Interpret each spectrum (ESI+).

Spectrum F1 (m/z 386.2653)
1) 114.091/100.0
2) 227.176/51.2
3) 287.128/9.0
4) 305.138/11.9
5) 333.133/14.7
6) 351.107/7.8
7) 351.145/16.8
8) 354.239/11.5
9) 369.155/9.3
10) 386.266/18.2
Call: Likely formula C19H35N3O5 ([M+H]+, ion C19H36N3O5+). RT 4.6 min.
Annotated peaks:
- 114.091 = C6H12NO+
- 227.176 = C12H23N2O2+
- 354.239 = C18H32N3O4+ (loss of CH4O)
- 386.266 = C19H36N3O5+ precursor

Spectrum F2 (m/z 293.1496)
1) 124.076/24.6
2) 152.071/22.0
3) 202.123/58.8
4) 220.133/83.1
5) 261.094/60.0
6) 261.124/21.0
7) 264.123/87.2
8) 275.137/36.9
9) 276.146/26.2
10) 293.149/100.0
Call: Composition C15H21N2O4+; not identified further. This scan alone may not settle the call. RT 4.3 min.
Chance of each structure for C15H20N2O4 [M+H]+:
- Bripiodionen, CC(C)C1OC(=C2C(=O)C(CC(N)=O)N=C2O)C=CC1C (16%)
- Epiderstatin, CC1CC(C)C(O)=NC1=CC(=O)CC1CC(=O)N=C(O)C1 (11%)
- CC1CC(C)C(O)=C(C(=N)CC2CC(=O)NC(=O)C2)C1=O (3%)
- none of these (70%)
Annotated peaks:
- 124.076 = C7H10NO+
- 152.071 = C8H10NO2+
- 202.123 = C13H16NO+ (loss of C2H5NO3)
- 220.133 = C13H18NO2+ (loss of C2H3NO2)
- 261.124 = C14H17N2O3+ (loss of CH4O)
- 264.123 = C14H18NO4+ (loss of CH3N)
- 276.146 = C15H20N2O3+•
- 293.149 = C15H21N2O4+ precursor

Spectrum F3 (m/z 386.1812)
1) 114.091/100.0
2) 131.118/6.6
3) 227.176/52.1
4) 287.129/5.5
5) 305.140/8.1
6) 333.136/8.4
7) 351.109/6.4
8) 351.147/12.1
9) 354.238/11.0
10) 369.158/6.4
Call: Composition C18H28NO8+; not identified further. This scan alone may not settle the call. RT 4.6 min.

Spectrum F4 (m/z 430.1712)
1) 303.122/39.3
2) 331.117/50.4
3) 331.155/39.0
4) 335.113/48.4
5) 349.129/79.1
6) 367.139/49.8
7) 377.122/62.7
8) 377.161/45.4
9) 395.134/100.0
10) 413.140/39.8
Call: Likely formula C19H24O10 ([M+NH4]+, ion C19H28NO10+). RT 4.5 min.
Annotated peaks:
- 303.122 = C17H19O5+
- 331.117 = C18H19O6+ (loss of CH9NO4)
- 335.113 = C17H19O7+ (loss of C2H9NO3)
- 349.129 = C18H21O7+ (loss of CH7NO3)
- 367.139 = C18H23O8+ (loss of CH5NO2)
- 377.122 = C19H21O8+ (loss of 2 H2O + NH3)
- 395.134 = C19H23O9+ (loss of H2O + NH3)

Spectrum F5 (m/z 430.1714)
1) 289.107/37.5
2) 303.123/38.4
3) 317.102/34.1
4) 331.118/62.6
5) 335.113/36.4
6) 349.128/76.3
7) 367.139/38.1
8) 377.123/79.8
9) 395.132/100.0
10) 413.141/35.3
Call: Likely formula C19H24O10 ([M+NH4]+, ion C19H28NO10+). RT 4.1 min.
Annotated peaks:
- 289.107 = C16H17O5+
- 303.123 = C17H19O5+
- 317.102 = C17H17O6+
- 331.118 = C18H19O6+ (loss of CH9NO4)
- 335.113 = C17H19O7+ (loss of C2H9NO3)
- 349.128 = C18H21O7+ (loss of CH7NO3)
- 367.139 = C18H23O8+ (loss of CH5NO2)
- 377.123 = C19H21O8+ (loss of 2 H2O + NH3)

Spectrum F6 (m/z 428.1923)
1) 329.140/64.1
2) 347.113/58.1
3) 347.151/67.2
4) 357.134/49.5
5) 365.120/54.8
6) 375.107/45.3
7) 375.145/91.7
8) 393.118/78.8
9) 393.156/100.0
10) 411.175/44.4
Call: Likely formula C20H26O9 ([M+NH4]+, ion C20H30NO9+). RT 4.3 min.
Annotated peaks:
- 329.140 = C19H21O5+ (loss of CH9NO4)
- 347.113 = C18H19O7+ (loss of C2H11NO2)
- 357.134 = C20H21O6+ (loss of H9NO3)
- 375.145 = C20H23O7+ (loss of 2 H2O + NH3)

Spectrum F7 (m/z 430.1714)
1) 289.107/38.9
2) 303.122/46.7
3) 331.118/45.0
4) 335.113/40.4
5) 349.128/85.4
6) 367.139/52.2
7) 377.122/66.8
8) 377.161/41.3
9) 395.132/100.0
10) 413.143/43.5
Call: Likely formula C19H24O10 ([M+NH4]+, ion C19H28NO10+). RT 4.3 min.
Annotated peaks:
- 289.107 = C16H17O5+
- 303.122 = C17H19O5+
- 331.118 = C18H19O6+ (loss of CH9NO4)
- 335.113 = C17H19O7+ (loss of C2H9NO3)
- 349.128 = C18H21O7+ (loss of CH7NO3)
- 367.139 = C18H23O8+ (loss of CH5NO2)
- 377.122 = C19H21O8+ (loss of 2 H2O + NH3)
- 413.143 = C19H25O10+ (loss of NH3)

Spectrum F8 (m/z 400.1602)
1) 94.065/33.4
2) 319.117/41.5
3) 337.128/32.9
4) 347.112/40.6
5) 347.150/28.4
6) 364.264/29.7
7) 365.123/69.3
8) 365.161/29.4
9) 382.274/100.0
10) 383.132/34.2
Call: Composition C18H26NO9+; not identified further. RT 4.2 min.
Annotated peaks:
- 319.117 = C17H19O6+ (loss of CH7NO3)
- 337.128 = C17H21O7+ (loss of CH5NO2)
- 347.112 = C18H19O7+ (loss of 2 H2O + NH3)
- 365.123 = C18H21O8+ (loss of H2O + NH3)

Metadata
Source given for the study: environmental samples
MS platform: Q Exactive
Material: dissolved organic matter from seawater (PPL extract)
Extract: solid phase extraction (PPL), methanol
Method: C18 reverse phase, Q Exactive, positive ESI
Study: Lab ETNP 2017 and 2018
MassIVE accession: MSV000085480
